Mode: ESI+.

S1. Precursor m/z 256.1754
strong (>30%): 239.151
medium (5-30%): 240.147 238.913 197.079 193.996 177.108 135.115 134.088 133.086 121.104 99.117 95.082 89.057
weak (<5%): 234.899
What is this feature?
[M+NH4]+ of C10H22O6, probably pentaethylene glycol, OCCOCCOCCOCCOCCO. This scan alone may not settle the call. It comes off at 1.8 min.
Ranked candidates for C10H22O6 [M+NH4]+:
- pentaethylene glycol, OCCOCCOCCOCCOCCO 82%
- other 18%
Assigned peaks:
- 99.117: C7H15+ (loss of C3H11NO6)
- 133.086: C6H13O3+ (loss of C4H13NO3)
- 239.151: C10H23O6+ (loss of NH3)

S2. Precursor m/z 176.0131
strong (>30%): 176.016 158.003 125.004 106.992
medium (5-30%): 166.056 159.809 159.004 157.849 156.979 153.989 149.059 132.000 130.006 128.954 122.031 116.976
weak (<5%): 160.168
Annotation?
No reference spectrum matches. Ranked ion formulas (unconfirmed): C4H6N3O3S+ (score 0.60, explains 50%). If right, neutral C4H5N3O3S, [M+H]+. If C4H6N3O3S+: fragment formulas: 158.003 C4H4N3O2S+, 130.006 C3H4N3OS+, 116.976 C2HN2O2S+. Mass differences fit H2O to 158.003, CH2O2 to 130.006. It comes off at 1.5 min.

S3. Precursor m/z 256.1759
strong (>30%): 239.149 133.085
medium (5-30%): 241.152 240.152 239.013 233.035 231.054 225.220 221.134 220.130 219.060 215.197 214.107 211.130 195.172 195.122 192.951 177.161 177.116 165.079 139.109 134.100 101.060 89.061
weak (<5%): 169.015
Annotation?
[M+NH4]+ of C10H22O6, probably pentaethylene glycol, OCCOCCOCCOCCOCCO. This scan alone may not settle the call. It comes off at 1.8 min.
Ranked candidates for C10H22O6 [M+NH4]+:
- pentaethylene glycol, OCCOCCOCCOCCOCCO 82%
- other 18%
Assigned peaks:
- 101.060: C5H9O2+ (loss of C5H17NO4)
- 133.085: C6H13O3+ (loss of C4H13NO3)
- 195.122: C8H19O5+ (loss of C2H7NO)
- 239.149: C10H23O6+ (loss of NH3)

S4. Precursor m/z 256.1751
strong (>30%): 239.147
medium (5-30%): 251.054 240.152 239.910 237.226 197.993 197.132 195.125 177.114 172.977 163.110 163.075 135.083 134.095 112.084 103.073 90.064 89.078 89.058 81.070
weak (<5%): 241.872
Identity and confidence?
Ion formula C10H26NO6+; adduct and structure open. This scan alone may not settle the call. Some main peaks are unassigned, so the spectrum may be mixed. It comes off at 1.8 min.

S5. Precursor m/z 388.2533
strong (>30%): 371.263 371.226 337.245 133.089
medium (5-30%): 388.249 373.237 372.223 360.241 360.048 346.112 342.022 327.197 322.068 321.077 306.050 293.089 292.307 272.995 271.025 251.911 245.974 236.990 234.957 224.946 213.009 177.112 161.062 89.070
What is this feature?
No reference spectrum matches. Formula: undetermined. Mass differences fit NH3 to 371.226. By mass alone: 89.070 C3H9N2O+. It comes off at 1.7 min.

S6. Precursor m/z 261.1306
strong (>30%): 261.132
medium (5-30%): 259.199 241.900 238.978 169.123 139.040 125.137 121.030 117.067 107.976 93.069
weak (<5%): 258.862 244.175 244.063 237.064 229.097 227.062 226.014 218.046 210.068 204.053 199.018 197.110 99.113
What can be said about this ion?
Best ion formula, uncertain: C10H22NaO6+. This ion alone may not settle the call. It comes off at 1.7 min.

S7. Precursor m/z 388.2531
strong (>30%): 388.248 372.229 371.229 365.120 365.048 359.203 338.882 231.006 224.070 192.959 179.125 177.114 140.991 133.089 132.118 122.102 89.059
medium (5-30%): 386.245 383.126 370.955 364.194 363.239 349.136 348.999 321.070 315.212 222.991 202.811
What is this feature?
Best ion formula, uncertain: C16H38NO9+. The call may need more than this one scan. Some main peaks are unassigned, so the spectrum may be mixed. It comes off at 1.7 min.

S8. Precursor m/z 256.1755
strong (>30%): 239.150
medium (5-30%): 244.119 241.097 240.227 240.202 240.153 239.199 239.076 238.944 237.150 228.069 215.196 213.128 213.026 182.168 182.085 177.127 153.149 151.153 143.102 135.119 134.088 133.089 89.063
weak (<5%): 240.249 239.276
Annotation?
Ion formula C10H26NO6+; adduct and structure open. This scan alone may not settle the call. Some main peaks are unassigned, so the spectrum may be mixed. It comes off at 1.8 min.

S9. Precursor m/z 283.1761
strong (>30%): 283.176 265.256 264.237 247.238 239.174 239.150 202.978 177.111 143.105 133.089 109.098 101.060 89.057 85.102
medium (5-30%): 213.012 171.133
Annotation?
Tentatively Hexaethylene glycol, OCCOCCOCCOCCOCCOCCO or a related isomer (C12H26O7, [M+H]+). Some main peaks are unassigned, so the spectrum may be mixed. It comes off at 1.8 min.

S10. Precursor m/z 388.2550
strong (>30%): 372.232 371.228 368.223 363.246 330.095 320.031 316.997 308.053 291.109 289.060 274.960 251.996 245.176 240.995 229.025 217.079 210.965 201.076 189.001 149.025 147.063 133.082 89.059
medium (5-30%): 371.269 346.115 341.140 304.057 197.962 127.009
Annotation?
Best ion formula, uncertain: C16H38NO9+. The call may need more than this one scan. Some main peaks are unassigned, so the spectrum may be mixed. It comes off at 1.4 min.

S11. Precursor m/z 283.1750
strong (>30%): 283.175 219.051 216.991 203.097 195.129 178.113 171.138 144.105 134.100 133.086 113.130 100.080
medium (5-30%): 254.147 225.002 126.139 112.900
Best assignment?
Best ion formula, uncertain: C12H27O7+. This scan alone may not settle the call. Some main peaks are unassigned, so the spectrum may be mixed. It comes off at 1.7 min.

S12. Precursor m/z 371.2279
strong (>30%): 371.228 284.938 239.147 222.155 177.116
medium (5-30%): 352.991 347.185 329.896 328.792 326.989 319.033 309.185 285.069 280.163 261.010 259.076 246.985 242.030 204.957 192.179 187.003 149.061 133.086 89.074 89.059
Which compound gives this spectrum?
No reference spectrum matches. Formula: undetermined. Mass differences fit C3H9NO2 to 280.163. By mass alone: 89.059 C4H9O2+. Possible markers: 89.059 (polyethylene glycol unit). It comes off at 1.8 min.

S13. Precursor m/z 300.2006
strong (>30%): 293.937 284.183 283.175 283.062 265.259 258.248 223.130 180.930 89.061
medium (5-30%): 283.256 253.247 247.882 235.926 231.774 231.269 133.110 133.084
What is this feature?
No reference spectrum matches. Formula: undetermined. Mass differences fit NH3 to 283.175. By mass alone: 89.061 C4H9O2+. Possible markers: 89.061 (polyethylene glycol unit). It comes off at 1.6 min.

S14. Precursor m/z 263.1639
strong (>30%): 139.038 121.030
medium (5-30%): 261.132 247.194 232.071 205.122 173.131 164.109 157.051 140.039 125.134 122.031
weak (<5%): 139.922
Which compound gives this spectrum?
Ion C16H23O3+, likely [M+H]+ of C16H22O3; structure open. It comes off at 1.4 min.

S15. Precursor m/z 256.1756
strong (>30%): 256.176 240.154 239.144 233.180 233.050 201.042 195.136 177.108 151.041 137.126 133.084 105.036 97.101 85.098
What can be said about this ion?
Ion formula C10H26NO6+; adduct and structure open. This scan alone may not settle the call. Some main peaks are unassigned, so the spectrum may be mixed. It comes off at 1.7 min.

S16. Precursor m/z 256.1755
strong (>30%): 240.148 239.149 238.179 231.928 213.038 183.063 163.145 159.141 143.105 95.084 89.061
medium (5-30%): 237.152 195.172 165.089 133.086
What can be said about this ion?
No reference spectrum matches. Formula: undetermined. Mass differences fit NH3 to 239.149. It comes off at 1.7 min.

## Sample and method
Species named by the depositors: Homo sapiens
Mass spectrometer: maXis
Method: UPLC-Q-TOF maXis positive mode
Material: personal beauty product
Title: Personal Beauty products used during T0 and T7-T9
